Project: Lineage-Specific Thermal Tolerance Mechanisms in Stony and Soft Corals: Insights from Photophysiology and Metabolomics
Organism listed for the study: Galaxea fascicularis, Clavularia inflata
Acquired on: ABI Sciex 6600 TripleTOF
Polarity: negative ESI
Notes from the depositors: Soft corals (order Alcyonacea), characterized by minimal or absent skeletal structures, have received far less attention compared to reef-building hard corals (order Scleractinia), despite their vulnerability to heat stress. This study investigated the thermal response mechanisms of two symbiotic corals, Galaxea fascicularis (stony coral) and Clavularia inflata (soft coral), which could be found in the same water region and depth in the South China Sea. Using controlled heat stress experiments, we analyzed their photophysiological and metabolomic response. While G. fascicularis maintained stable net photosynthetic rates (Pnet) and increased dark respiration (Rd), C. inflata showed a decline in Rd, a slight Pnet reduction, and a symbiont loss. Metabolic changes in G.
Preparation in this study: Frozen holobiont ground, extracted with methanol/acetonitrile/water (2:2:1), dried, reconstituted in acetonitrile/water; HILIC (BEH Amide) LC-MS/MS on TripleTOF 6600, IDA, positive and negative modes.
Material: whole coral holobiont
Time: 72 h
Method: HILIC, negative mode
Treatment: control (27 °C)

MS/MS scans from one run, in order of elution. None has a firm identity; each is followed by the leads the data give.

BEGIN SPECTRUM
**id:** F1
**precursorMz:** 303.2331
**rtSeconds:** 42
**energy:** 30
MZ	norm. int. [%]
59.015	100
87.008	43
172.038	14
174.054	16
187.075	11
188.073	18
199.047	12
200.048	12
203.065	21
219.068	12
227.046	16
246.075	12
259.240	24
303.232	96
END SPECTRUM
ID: Ion formula probably C20H31O2-. May be an in-source fragment.

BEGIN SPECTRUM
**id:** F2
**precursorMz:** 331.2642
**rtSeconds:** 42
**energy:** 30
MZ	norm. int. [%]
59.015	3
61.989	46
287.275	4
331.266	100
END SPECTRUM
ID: Ion formula C22H35O2-; adduct and structure open. This scan alone may not settle the call.

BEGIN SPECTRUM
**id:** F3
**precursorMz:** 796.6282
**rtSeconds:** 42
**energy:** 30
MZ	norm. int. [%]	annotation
179.054	1	C6H11O6-
301.216	2	C20H29O2-
315.186	2
466.325	2
616.559	8
634.569	2
711.467	3
722.505	2
736.492	1
736.533	2
737.490	2
764.517	2
794.005	2
796.629	100	C46H86NO9- precursor
END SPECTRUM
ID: Likely formula C46H87NO9 ([M-H]-, ion C46H86NO9-). (p = 0.79)

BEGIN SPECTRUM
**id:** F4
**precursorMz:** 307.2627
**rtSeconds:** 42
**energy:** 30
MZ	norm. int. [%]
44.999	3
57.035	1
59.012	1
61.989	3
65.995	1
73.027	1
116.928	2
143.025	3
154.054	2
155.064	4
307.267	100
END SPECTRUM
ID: Small ions: 59.012 C2H3O2-, 57.035 C3H5O-.

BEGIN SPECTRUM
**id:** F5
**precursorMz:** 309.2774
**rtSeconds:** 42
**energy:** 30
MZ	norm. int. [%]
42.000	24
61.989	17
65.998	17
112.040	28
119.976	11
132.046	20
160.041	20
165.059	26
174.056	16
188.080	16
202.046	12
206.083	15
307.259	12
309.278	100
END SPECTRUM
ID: No confident match or formula. The spectrum may be mixed.

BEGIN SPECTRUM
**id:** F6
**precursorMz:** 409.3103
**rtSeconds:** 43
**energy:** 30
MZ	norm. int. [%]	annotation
59.013	33	C2H3O2-
87.006	9
112.036	30
143.032	4
191.183	5
211.060	14
217.195	19	C16H25-
331.269	12
337.293	24	C25H37- (loss of C3H4O2)
365.323	76	C27H41- (loss of CO2)
409.314	100	C28H41O2- precursor
END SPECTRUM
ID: Tentatively the lipid FA 28:7 (C28H42O2, [M-H]-). This scan alone may not settle the call. (p = 0.69)

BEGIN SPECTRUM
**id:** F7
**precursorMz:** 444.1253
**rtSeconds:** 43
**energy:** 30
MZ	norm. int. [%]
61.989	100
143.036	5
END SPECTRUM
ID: Tentative formulas, best first: C15H27NO12P-, score 0.70; C26H22NO4S-, score 0.16.

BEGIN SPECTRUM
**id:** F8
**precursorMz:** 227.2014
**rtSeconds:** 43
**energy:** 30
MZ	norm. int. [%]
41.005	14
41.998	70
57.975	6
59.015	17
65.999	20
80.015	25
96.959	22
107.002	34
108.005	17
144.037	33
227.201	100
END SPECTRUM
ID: Ion formula probably C14H27O2-. Much of the strong signal is not assigned to this ion.

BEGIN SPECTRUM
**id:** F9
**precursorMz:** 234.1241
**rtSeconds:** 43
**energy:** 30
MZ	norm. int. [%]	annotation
44.996	26
59.016	29
61.987	9
61.994	12
71.012	38
81.036	7	C5H5O-
82.066	62	C5H8N-
83.018	28
97.031	56
113.028	40
126.052	9
143.037	55
173.012	100
207.113	60	C11H15N2O2- (loss of HCN)
END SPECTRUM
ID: Likely formula C12H17N3O2 ([M-H]-, ion C12H16N3O2-). This scan alone may not settle the call. (p = 0.79)

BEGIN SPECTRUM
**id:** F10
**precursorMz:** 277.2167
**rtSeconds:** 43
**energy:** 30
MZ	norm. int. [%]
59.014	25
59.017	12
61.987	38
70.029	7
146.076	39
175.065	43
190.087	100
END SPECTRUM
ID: Ion formula C18H29O2-; adduct and structure open. This scan alone may not settle the call. Much of the strong signal is not assigned to this ion.

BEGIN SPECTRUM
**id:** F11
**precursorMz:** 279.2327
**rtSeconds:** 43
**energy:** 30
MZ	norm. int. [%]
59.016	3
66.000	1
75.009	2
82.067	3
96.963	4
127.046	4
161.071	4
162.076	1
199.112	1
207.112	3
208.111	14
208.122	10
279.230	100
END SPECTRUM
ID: Ion formula probably C18H31O2-. This scan alone may not settle the call.

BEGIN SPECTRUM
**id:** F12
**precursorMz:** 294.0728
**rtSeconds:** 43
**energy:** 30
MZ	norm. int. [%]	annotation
41.999	53	CNO-
65.999	100	C3NO-
97.029	30	C5H5O2-
109.018	28
112.037	12
112.043	25
120.010	14
125.025	19	C6H5O3-
136.004	16
140.001	15
167.034	19	C8H7O4-
179.019	63
199.010	29
206.037	11
END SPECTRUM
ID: Ion formula probably C12H12N3O6-. (p = 0.79)

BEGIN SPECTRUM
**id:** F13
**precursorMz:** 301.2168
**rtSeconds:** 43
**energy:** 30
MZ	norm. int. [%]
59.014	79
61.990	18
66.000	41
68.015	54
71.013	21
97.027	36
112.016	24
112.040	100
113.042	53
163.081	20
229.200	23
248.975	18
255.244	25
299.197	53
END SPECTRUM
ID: Ion formula probably C20H29O2-. Much of the strong signal is not assigned to this ion.

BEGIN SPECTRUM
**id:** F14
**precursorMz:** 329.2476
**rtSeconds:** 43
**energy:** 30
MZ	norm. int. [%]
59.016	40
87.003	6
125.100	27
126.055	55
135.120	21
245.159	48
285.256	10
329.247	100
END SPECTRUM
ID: Ion formula probably C22H33O2-. Much of the strong signal is not assigned to this ion.

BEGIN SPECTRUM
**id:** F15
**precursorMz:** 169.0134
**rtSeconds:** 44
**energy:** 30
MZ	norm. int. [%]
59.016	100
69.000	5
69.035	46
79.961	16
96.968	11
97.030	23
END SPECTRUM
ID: Ion formula probably C7H5O5-. This scan alone may not settle the call. Much of the strong signal is not assigned to this ion.
